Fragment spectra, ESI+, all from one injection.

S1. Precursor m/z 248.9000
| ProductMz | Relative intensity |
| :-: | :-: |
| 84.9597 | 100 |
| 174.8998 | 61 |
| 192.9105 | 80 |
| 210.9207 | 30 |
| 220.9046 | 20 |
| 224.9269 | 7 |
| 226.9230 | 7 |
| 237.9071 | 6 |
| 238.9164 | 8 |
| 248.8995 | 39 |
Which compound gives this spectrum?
Reads as inorganic or metal-containing ion. tR 4 s.

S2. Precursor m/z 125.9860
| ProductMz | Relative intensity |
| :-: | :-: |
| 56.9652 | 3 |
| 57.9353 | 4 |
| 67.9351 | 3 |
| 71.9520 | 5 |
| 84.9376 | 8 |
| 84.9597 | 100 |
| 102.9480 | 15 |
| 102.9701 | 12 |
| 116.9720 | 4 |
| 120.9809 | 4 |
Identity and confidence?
Reads as inorganic or metal-containing ion. tR 4 s.

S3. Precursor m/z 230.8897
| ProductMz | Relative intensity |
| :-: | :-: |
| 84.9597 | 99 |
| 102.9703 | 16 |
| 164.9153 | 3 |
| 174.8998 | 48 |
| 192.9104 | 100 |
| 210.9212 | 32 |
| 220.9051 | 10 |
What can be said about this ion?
Reads as inorganic or metal-containing ion. tR 5 s.

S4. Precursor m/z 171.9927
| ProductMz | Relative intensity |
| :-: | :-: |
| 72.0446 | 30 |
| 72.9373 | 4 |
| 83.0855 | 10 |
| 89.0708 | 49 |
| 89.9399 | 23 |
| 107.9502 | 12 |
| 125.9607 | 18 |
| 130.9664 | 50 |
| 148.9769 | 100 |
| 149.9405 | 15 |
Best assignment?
Reads as inorganic or metal-containing ion. tR 5 s.

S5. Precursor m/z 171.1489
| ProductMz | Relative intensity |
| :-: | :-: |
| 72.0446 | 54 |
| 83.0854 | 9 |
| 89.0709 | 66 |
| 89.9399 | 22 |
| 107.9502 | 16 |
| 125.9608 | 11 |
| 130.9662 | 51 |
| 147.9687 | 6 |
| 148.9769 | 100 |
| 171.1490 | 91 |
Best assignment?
Tentative composition C9H19N2O+. tR 6 s.

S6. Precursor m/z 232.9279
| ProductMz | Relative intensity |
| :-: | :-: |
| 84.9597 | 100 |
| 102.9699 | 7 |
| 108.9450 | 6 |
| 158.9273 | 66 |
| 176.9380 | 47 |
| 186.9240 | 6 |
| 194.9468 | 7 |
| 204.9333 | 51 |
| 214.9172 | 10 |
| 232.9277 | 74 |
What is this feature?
Reads as inorganic or metal-containing ion. tR 8 s.

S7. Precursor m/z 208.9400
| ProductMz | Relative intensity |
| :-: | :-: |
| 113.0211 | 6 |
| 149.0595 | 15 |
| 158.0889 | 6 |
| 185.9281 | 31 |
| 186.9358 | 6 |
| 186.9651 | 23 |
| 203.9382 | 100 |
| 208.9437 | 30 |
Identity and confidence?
Reads as inorganic or metal-containing ion. tR 9 s.

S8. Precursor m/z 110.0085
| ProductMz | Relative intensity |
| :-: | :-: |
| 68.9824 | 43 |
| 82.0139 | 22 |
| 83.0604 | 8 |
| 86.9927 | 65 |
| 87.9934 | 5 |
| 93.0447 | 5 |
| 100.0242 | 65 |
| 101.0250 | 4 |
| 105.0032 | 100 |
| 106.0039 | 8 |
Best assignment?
Reads as magnesium adduct ion (MgC3H4NO2+). tR 13 s.

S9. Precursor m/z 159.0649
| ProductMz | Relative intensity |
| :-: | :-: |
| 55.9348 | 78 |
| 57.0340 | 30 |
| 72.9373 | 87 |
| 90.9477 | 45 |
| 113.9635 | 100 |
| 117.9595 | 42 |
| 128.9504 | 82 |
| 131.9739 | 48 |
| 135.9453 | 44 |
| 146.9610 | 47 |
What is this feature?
Low-mass fragments fit 57.0340 C3H5O+. tR 13 s.

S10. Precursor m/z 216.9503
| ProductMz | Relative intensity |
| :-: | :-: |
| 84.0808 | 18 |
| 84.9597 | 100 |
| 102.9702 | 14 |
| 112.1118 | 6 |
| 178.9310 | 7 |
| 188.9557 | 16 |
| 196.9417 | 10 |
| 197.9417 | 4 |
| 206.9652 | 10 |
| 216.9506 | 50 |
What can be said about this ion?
Reads as inorganic or metal-containing ion. tR 13 s.

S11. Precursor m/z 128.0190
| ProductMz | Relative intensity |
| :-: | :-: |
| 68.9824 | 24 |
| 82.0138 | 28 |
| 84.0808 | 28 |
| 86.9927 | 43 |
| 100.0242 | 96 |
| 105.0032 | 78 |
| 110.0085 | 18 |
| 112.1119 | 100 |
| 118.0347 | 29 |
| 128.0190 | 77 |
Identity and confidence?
Reads as magnesium adduct ion (MgC3H6NO3+). tR 13 s.

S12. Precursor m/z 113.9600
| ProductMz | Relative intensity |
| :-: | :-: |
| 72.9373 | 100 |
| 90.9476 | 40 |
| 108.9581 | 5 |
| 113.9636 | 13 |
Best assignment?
Reads as inorganic or metal-containing ion. tR 13 s.

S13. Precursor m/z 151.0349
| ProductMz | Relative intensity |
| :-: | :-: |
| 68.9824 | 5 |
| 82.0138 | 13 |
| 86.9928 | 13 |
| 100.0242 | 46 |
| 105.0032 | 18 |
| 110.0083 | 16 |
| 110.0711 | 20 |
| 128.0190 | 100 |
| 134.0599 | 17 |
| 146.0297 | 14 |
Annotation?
Reads as magnesium adduct ion (MgC5H7N2O2+). This scan alone may not settle the call. tR 14 s.

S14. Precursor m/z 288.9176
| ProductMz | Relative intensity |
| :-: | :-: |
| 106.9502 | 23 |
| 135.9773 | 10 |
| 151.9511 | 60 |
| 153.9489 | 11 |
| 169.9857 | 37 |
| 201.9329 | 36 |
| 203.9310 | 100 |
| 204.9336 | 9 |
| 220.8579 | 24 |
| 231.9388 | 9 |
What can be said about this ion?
Reads as inorganic or metal-containing ion. tR 14 s.

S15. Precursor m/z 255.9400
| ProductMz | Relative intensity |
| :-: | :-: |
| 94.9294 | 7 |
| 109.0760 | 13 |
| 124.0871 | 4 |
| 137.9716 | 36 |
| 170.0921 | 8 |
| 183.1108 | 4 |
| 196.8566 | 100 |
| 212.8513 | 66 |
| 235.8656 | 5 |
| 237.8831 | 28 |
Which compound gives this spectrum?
Reads as inorganic or metal-containing ion. tR 14 s.

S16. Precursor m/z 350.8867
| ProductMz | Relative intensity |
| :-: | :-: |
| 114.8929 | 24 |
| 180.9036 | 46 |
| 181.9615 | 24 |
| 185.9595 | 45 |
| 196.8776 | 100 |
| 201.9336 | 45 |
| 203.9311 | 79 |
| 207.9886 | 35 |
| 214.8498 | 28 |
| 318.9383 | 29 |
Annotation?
Reads as inorganic or metal-containing ion. tR 14 s.

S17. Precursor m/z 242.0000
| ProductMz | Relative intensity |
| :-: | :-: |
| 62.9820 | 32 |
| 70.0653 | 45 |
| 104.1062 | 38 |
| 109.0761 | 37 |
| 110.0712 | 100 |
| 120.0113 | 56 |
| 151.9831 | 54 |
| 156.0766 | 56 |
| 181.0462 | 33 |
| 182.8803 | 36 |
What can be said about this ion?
Not annotated. tR 14 s.

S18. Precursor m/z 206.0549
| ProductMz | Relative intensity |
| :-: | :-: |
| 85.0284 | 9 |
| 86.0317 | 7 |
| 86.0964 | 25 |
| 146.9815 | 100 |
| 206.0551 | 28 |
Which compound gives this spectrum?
Likely Phosphocholine, C[N+](C)(C)CCOP(=O)([O-])O (C5H14NO4P, [M+Na]+). Likely class: Organic phosphoric acids and derivatives. tR 16 s.
Chance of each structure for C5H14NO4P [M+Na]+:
- 0.90 Phosphocholine, C[N+](C)(C)CCOP(=O)([O-])O
- 0.10 other
Fragment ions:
- 86.0964 C5H12N+
- 146.9815 C2H5NaO4P+
- 206.0551 C5H14NNaO4P+ precursor

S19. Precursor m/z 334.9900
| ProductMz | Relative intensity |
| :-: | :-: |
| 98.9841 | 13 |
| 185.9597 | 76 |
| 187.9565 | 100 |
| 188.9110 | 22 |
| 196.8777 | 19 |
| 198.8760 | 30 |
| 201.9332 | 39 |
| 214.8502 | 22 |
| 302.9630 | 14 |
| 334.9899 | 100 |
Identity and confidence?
Reads as inorganic or metal-containing ion. tR 16 s.

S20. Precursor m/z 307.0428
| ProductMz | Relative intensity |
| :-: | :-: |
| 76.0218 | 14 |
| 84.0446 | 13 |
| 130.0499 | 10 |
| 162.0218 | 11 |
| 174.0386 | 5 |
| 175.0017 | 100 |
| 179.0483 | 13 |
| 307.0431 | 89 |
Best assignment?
Tentative composition C10H12KN4O5+. Another ion of the same compound would help confirm this. tR 16 s.
Fragment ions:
- 84.0446 C4H6NO+
- 130.0499 C5H8NO3+
- 175.0017 C5H4KN4O+
- 307.0431 C10H12KN4O5+ precursor

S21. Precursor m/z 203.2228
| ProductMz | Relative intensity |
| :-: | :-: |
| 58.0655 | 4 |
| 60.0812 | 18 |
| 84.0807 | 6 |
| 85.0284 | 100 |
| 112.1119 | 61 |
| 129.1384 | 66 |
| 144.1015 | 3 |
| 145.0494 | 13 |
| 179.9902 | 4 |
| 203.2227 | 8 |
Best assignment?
C10H26N4, seen as [M+H]+; assigned to Spermine, NCCCNCCCCNCCCN. Much of the strong signal is not assigned to this ion. tR 17 s.

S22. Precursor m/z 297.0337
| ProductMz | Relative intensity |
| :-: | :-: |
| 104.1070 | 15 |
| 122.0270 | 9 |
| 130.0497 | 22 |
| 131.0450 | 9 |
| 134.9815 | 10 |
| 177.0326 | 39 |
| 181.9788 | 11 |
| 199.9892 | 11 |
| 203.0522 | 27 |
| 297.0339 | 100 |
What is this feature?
Tentative composition C7H15NaO9P+. Another ion of the same compound would help confirm this. tR 17 s.

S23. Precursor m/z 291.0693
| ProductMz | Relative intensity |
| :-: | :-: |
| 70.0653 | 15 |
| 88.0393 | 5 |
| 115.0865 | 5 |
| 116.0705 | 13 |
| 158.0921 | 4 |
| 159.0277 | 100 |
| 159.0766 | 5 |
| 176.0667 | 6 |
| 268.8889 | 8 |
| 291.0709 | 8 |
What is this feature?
[M+Na]+ of C10H12N4O5; a weak lead is Inosine, O=c1nc[nH]c2c1ncn2C1OC(CO)C(O)C1O or something close to it. Likely class: Purine nucleosides. tR 17 s.
Chance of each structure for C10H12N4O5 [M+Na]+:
- 0.42 Inosine, O=c1nc[nH]c2c1ncn2C1OC(CO)C(O)C1O
- 0.04 O=C1N=CN=C2C1C=NN2C1OC(CO)C(O)C1O
- 0.03 2-(hydroxymethyl)-5-(7H-purin-6-yloxy)oxolane-3,4-diol, OCC1OC(Oc2ncnc3nc[nH]c23)C(O)C1O
- 0.51 other
Fragment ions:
- 70.0653 C4H8N+
- 88.0393 C3H6NO2+
- 116.0705 C5H10NO2+
- 159.0277 C5H4N4NaO+
- 159.0766 C6H11N2O3+
- 176.0667 C5H10N3O4+
- 291.0709 C10H12N4NaO5+ precursor

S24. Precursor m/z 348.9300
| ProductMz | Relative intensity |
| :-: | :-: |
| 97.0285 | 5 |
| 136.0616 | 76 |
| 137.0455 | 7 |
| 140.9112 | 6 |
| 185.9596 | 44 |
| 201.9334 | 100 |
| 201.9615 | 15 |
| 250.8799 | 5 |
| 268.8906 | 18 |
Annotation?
Reads as inorganic or metal-containing ion. tR 18 s.

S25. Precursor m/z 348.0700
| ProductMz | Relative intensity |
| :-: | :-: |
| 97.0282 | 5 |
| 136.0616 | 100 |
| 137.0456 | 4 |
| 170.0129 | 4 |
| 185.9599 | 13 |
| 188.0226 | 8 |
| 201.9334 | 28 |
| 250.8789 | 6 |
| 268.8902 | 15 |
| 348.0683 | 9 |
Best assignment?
Tentatively adenosine 5'-monophosphate, Nc1ncnc2c1ncn2C1OC(COP(=O)(O)O)C(O)C1O (C10H14N5O7P, [M+H]+). Likely class: Purine nucleotides. tR 18 s.
Chance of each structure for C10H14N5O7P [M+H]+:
- 0.53 adenosine 5'-monophosphate, Nc1ncnc2c1ncn2C1OC(COP(=O)(O)O)C(O)C1O
- 0.06 2'-Adenylic acid, Nc1ncnc2c1ncn2C1OC(CO)C(O)C1OP(=O)(O)O
- 0.04 7-(5-O-phosphono-ribofuranosyl)-7H-purin-2-amine, N=c1nc2ncn(C3OC(COP(=O)(O)O)C(O)C3O)c2c[nH]1
- 0.37 other
Fragment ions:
- 97.0282 C5H5O2+
- 136.0616 C5H6N5+
- 188.0226 C5H7N3O3P+
- 348.0683 C10H15N5O7P+ precursor

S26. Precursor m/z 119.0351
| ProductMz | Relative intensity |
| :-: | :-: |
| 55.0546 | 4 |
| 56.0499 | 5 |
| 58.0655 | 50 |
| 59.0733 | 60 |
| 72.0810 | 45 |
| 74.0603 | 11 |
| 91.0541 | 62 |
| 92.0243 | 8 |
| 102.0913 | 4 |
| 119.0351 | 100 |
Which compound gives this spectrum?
The ion is C5H3N4+. Another ion of the same compound would help confirm this. tR 19 s.

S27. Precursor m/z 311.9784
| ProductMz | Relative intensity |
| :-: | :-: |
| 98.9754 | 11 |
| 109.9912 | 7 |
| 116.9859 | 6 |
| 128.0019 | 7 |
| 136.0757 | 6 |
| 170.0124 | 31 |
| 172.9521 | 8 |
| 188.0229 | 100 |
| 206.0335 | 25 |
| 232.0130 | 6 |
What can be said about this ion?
Reads as metal adduct ion. tR 20 s.

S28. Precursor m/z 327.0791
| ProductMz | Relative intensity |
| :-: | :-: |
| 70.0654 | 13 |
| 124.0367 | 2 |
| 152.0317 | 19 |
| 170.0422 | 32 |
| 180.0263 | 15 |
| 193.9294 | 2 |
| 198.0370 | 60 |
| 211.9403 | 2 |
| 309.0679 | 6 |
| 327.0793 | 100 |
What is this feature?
Likely spaglumic acid, CC(=O)NC(CC(=O)O)C(=O)NC(CCC(=O)O)C(=O)O or a close isomer (C11H16N2O8, [M+Na]+). Likely class: Carboxylic acids and derivatives. tR 22 s.
Chance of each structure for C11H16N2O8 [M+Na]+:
- 0.82 spaglumic acid, CC(=O)NC(CC(=O)O)C(=O)NC(CCC(=O)O)C(=O)O
- 0.09 CC(=O)NC(CC(=O)NC(CCC(=O)O)C(=O)O)C(=O)O
- 0.09 other
Fragment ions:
- 70.0654 C4H8N+
- 152.0317 C5H7NNaO3+
- 170.0422 C5H9NNaO4+
- 180.0263 C6H7NNaO4+
- 198.0370 C6H9NNaO5+
- 309.0679 C11H14N2NaO7+
- 327.0793 C11H16N2NaO8+ precursor

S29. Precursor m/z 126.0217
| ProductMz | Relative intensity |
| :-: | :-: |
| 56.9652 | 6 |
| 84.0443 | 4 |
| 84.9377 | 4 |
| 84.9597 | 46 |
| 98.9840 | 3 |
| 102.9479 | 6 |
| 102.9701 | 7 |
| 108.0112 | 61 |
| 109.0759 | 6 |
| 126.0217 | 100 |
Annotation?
C2H7NO3S, seen as [M+H]+; assigned to Taurine, NCCS(=O)(=O)O. tR 23 s.

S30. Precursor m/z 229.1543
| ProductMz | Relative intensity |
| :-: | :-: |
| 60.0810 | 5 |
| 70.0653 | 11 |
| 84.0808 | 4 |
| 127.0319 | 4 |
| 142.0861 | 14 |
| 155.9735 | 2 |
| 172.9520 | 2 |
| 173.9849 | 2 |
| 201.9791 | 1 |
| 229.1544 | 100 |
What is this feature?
C11H21N2O3+; most likely C11H20N2O3 as [M+H]+. No structure assigned. tR 24 s.
Fragment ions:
- 60.0810 C3H10N+
- 70.0653 C4H8N+
- 84.0808 C5H10N+
- 142.0861 C7H12NO2+
- 229.1544 C11H21N2O3+ precursor

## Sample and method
Organism or sample type: Mus musculus
Mass spectrometer: Q Exactive
Preparation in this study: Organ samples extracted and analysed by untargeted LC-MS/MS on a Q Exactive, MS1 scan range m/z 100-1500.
This injection: sex: female; material: brain
Data set: ABX 3D Mouse Plates 22-28
